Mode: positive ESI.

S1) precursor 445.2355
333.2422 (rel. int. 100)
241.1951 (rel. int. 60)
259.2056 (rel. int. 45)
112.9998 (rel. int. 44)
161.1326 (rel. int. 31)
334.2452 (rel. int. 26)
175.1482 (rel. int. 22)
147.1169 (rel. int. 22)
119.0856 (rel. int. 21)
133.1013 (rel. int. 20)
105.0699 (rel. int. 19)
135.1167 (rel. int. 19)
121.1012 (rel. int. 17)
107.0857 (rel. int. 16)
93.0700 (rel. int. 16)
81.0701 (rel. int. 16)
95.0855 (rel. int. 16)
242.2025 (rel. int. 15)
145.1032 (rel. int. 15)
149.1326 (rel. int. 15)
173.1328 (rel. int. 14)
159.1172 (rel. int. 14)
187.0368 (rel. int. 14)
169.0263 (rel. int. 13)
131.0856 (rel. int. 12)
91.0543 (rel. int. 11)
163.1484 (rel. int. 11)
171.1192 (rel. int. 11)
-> C22H38O7P+; most likely C22H37O7P as [M+H]+. No structure assigned. Retention 4.3 min.
Possible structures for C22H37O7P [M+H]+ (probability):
  CCC=CCC=CCC=CCC=CCCCCC(=O)OCC(O)COP(=O)(O)OC (in silico), p=0.08
  CCC=CCC=CCC=CCC=CCCCCC(=O)OC(CO)COP(=O)(O)OC (in silico), p=0.03
  something else, p=0.89
Peak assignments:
  333.2422 C21H33O3+
  259.2056 C18H27O+
  242.2025 C18H26+•
  241.1951 C18H25+
  187.0368 C4H12O6P+
  175.1482 C13H19+
  173.1328 C13H17+
  169.0263 C4H10O5P+
  163.1484 C12H19+
  161.1326 C12H17+
  159.1172 C12H15+
  149.1326 C11H17+
  147.1169 C11H15+
  135.1167 C10H15+
  133.1013 C10H13+
  131.0856 C10H11+
  121.1012 C9H13+
  119.0856 C9H11+
  112.9998 CH6O4P+
  107.0857 C8H11+
  105.0699 C8H9+
  95.0855 C7H11+
  93.0700 C7H9+
  91.0543 C7H7+
  81.0701 C6H9+

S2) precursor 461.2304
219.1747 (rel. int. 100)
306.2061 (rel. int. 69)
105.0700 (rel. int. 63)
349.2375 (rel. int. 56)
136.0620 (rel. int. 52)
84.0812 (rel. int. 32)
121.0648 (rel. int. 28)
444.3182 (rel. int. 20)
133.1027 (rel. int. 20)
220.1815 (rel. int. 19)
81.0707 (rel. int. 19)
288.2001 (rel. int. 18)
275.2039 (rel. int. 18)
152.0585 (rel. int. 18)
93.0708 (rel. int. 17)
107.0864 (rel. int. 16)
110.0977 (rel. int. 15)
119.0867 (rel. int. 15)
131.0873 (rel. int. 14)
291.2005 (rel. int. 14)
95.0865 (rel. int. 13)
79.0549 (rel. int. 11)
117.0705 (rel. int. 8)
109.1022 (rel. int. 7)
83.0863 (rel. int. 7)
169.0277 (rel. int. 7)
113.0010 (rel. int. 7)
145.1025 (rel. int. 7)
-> Low-mass fragments fit 117.0705 C9H9+, 109.1022 C8H13+, 107.0864 C8H11+, 105.0700 C8H9+, 95.0865 C7H11+, 93.0708 C7H9+, 84.0812 C5H10N+, 83.0863 C6H11+, 81.0707 C6H9+, 79.0549 C6H7+. Often a marker: 84.0812 (lysine or pipecolate immonium); isomers are possible. Retention 4.3 min.

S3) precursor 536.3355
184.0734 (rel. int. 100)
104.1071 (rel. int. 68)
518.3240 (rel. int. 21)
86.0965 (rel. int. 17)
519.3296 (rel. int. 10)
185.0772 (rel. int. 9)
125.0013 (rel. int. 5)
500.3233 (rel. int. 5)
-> Tentatively the lipid LPC 18:2;O (C26H50NO8P, [M+H]+). Retention 4.3 min.
Peak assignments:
  518.3240 C26H49NO7P+ (H2O lost)
  184.0734 C5H15NO4P+
  104.1071 C5H14NO+
  86.0965 C5H12N+

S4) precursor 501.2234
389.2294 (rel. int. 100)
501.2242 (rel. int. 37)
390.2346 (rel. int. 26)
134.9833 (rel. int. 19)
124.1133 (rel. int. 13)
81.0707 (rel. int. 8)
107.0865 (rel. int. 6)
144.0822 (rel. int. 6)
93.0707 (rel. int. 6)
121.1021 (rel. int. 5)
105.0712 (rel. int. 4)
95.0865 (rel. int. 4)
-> Low-mass fragments fit 121.1021 C9H13+, 107.0865 C8H11+, 93.0707 C7H9+, 81.0707 C6H9+. Retention 4.3 min.

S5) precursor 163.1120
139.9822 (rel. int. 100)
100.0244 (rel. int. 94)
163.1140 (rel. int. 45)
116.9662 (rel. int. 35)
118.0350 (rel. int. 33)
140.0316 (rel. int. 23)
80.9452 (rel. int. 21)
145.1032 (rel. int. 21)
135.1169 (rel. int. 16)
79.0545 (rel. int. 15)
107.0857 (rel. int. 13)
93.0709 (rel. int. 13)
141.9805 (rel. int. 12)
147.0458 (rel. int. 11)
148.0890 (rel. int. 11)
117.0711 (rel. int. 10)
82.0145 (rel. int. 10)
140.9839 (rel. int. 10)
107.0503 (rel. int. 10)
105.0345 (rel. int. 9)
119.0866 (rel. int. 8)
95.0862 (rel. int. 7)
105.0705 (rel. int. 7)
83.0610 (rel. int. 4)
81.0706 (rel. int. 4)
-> Ion formula C11H15O+; adduct and structure open. This scan alone may not settle the call. Much of the strong signal is not assigned to this ion. Retention 4.2 min.

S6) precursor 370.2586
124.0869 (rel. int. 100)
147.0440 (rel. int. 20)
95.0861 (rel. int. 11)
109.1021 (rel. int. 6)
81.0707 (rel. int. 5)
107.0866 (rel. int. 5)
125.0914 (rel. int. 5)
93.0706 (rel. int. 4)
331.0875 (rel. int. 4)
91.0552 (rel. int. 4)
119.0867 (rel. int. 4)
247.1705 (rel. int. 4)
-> Tentative composition C20H36NO5+. The call may need more than this one scan. Retention 4.3 min.

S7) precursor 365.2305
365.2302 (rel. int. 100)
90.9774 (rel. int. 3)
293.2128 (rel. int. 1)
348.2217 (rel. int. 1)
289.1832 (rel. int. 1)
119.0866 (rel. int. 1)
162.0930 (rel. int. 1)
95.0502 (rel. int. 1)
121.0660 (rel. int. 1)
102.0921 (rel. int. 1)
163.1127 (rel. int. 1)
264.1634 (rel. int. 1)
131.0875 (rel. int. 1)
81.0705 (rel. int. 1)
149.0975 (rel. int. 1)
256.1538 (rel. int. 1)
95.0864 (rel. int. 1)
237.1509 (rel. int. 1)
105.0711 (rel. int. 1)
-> Low-mass fragments fit 163.1127 C11H15O+, 102.0921 C5H12NO+, 95.0864 C7H11+, 95.0502 C6H7O+, 81.0705 C6H9+. Retention 4.3 min.

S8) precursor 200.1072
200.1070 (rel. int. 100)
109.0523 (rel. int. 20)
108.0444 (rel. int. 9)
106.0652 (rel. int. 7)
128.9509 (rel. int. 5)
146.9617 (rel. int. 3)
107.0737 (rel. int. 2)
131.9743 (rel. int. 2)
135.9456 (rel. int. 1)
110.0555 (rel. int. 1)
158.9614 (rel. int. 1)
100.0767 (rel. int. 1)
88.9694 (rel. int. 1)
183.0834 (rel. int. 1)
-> C13H14NO+; most likely C13H13NO as [M+H]+. No structure assigned. Retention 4.3 min.
Possible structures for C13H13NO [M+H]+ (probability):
  p-(p-Toluidino)phenol, Cc1ccc(Nc2ccc(O)cc2)cc1, p=0.16
  4-(2-methylanilino)phenol, Cc1ccccc1Nc1ccc(O)cc1, p=0.03
  something else, p=0.81
Peak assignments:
  200.1070 C13H14NO+ (precursor)
  109.0523 C6H7NO+•
  108.0444 C6H6NO+ (C7H8 lost)
  106.0652 C7H8N+ (C6H6O lost)
  100.0767 C5H10NO+

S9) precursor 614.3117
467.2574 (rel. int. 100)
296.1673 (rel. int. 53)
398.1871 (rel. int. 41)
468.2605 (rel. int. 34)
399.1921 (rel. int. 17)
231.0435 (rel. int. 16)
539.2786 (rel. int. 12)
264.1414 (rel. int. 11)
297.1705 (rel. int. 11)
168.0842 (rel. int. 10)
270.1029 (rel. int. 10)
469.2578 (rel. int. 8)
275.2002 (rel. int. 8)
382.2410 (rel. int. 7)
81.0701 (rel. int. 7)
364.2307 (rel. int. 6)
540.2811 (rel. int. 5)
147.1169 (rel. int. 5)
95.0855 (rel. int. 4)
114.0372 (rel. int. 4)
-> C29H48N3O9S+; most likely C29H47N3O9S as [M+H]+. No structure assigned. Class: Carboxylic acids and derivatives. Another ion of the same compound would help confirm this. Retention 4.3 min.
Peak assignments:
  539.2786 C27H43N2O7S+ (C2H5NO2 lost)
  467.2574 C24H39N2O5S+
  398.1871 C19H30N2O5S+•
  382.2410 C21H36NO3S+
  364.2307 C21H34NO2S+
  296.1673 C16H26NO2S+
  275.2002 C18H27O2+
  270.1029 C18H12N3+
  264.1414 C15H22NOS+
  168.0842 C9H14NS+
  147.1169 C11H15+
  114.0372 C5H8NS+
  95.0855 C7H11+
  81.0701 C6H9+

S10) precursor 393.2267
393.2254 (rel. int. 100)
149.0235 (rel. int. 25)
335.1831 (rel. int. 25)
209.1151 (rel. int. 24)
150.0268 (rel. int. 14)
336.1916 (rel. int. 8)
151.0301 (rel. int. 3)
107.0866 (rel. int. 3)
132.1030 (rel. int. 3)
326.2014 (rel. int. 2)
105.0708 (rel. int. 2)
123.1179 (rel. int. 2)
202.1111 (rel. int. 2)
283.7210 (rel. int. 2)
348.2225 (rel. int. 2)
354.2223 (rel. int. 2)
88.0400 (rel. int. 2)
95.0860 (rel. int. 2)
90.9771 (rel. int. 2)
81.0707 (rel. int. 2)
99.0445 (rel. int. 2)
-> Tentative composition C22H33O6+. This scan alone may not settle the call. Retention 4.3 min.

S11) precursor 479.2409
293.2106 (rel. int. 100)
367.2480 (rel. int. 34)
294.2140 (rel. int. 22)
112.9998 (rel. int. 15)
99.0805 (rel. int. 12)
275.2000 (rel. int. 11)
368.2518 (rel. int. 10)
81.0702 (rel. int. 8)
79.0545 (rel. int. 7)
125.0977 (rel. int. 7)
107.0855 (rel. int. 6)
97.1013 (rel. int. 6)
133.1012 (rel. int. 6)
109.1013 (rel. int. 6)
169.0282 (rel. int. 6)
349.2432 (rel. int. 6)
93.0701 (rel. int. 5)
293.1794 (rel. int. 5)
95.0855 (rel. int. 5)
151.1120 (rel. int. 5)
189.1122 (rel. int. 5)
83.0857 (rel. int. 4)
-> Low-mass fragments fit 133.1012 C10H13+, 109.1013 C8H13+, 107.0855 C8H11+, 97.1013 C7H13+, 93.0701 C7H9+, 81.0702 C6H9+, 79.0545 C6H7+. Retention 4.3 min.

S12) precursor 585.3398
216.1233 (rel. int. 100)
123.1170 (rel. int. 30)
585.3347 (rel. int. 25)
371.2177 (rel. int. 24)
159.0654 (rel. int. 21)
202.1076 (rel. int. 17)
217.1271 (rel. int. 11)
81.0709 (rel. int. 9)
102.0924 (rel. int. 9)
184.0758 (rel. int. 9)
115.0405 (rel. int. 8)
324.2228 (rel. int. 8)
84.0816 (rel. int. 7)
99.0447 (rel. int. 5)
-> Tentative composition C29H49N2O10+. Retention 4.3 min.
Peak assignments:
  585.3347 C29H49N2O10+ (precursor)
  371.2177 C18H31N2O6+
  216.1233 C10H18NO4+
  202.1076 C9H16NO4+
  184.0758 C12H10NO+
  159.0654 C7H11O4+
  123.1170 C9H15+
  102.0924 C5H12NO+
  99.0447 C5H7O2+
  84.0816 C5H10N+
  81.0709 C6H9+

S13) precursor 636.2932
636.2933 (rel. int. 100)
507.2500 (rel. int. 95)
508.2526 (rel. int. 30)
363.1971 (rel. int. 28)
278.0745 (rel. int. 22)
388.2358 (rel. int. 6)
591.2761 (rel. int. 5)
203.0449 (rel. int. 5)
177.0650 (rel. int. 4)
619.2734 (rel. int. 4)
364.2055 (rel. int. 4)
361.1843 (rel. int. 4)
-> C29H47N3NaO9S+; most likely C29H47N3O9S as [M+Na]+. No structure assigned. Retention 4.3 min.
Peak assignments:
  636.2933 C29H47N3NaO9S+ (precursor)
  507.2500 C24H40N2NaO6S+
  203.0449 C10H7N2O3+
  177.0650 C9H9N2O2+

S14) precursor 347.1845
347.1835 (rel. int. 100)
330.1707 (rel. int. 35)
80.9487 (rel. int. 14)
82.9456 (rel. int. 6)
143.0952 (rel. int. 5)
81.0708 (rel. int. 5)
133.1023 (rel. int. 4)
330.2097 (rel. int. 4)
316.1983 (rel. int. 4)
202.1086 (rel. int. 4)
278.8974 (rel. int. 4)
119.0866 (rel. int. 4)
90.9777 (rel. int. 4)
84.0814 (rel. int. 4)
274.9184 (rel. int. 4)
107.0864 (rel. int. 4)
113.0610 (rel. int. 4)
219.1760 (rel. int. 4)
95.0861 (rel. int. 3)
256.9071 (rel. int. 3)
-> Low-mass fragments fit 133.1023 C10H13+, 119.0866 C9H11+, 107.0864 C8H11+, 95.0861 C7H11+, 84.0814 C5H10N+, 81.0708 C6H9+. Retention 4.3 min.

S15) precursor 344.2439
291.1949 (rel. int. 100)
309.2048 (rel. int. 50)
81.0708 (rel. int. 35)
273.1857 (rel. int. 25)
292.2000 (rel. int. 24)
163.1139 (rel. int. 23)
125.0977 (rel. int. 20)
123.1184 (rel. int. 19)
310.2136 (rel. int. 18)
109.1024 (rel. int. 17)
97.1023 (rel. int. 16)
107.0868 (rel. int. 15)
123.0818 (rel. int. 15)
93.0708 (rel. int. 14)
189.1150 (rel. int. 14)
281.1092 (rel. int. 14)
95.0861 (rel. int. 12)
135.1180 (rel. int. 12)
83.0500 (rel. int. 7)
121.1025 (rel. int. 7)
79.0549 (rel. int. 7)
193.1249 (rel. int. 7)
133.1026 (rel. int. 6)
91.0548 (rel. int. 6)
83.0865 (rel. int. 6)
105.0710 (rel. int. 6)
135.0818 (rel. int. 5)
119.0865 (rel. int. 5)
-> C18H34NO5+; most likely C18H30O5 as [M+NH4]+. No structure assigned. Retention 4.3 min.
Peak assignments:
  310.2136 C18H30O4+•
  309.2048 C18H29O4+ (H2O + NH3 lost)
  291.1949 C18H27O3+ (2 H2O + NH3 lost)
  273.1857 C18H25O2+ (H9NO3 lost)
  189.1150 C12H15NO+•
  119.0865 C9H11+
  95.0861 C7H11+
  93.0708 C7H9+
  91.0548 C7H7+
  83.0865 C6H11+
  83.0500 C5H7O+
  81.0708 C6H9+
  79.0549 C6H7+

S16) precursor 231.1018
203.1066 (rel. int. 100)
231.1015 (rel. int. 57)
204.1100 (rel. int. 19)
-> C14H15O3+; most likely C14H14O3 as [M+H]+. No structure assigned. Retention 4.4 min.
Peak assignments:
  231.1015 C14H15O3+ (precursor)
  203.1066 C13H15O2+ (CO lost)

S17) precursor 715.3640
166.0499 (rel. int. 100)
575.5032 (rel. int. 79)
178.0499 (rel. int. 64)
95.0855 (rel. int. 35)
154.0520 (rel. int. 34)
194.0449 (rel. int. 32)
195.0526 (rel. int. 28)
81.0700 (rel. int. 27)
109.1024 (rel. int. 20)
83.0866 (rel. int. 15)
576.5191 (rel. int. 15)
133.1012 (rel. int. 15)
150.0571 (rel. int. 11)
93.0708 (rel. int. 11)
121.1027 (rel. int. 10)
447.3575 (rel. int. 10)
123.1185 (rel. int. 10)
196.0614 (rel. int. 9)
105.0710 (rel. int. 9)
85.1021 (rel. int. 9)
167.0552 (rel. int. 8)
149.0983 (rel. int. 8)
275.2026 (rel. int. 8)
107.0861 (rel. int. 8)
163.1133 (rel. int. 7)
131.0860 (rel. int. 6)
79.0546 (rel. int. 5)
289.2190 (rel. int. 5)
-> Low-mass fragments fit 133.1012 C10H13+, 131.0860 C10H11+, 107.0861 C8H11+, 95.0855 C7H11+, 93.0708 C7H9+, 85.1021 C6H13+, 83.0866 C6H11+, 81.0700 C6H9+, 79.0546 C6H7+. Retention 4.3 min.

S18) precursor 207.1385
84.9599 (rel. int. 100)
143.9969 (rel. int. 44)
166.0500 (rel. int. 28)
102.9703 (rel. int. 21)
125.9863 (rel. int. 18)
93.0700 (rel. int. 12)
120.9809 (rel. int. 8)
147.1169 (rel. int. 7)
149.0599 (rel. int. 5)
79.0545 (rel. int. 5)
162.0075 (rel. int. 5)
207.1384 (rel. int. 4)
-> Ion formula C13H19O2+; adduct and structure open. This scan alone may not settle the call. Much of the strong signal is not assigned to this ion. Retention 4.3 min.

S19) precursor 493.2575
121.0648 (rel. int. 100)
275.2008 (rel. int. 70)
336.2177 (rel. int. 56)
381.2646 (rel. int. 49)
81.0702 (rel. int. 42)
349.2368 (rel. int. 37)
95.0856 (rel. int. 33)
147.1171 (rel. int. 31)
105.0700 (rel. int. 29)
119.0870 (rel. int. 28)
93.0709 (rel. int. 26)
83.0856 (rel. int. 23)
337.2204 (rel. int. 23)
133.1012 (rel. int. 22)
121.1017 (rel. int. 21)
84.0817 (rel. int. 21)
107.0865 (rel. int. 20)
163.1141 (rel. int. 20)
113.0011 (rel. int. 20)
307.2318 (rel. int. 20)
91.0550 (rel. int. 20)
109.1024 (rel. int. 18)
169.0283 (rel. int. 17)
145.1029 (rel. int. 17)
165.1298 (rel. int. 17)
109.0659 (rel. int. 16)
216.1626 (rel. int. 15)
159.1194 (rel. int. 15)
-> Low-mass fragments fit 147.1171 C11H15+, 133.1012 C10H13+, 121.1017 C9H13+, 107.0865 C8H11+, 105.0700 C8H9+, 95.0856 C7H11+, 93.0709 C7H9+, 91.0550 C7H7+, 84.0817 C5H10N+, 83.0856 C6H11+, 81.0702 C6H9+. Often a marker: 91.0550 (benzyl or tropylium), 84.0817 (lysine or pipecolate immonium); isomers are possible. Retention 4.3 min.

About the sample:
Organism or sample type: Zea mays
Acquired on: Q-Exactive
Study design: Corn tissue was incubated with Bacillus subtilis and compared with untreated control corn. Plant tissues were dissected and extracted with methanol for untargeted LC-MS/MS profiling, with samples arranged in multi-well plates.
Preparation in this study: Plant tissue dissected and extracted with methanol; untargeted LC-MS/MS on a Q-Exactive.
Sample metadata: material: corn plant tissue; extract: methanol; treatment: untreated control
Project: Corn-Bacillus Interaction V
Keywords: Metabolomics, LC-MS/MS, Corn, Plant Microbe interaction
Repository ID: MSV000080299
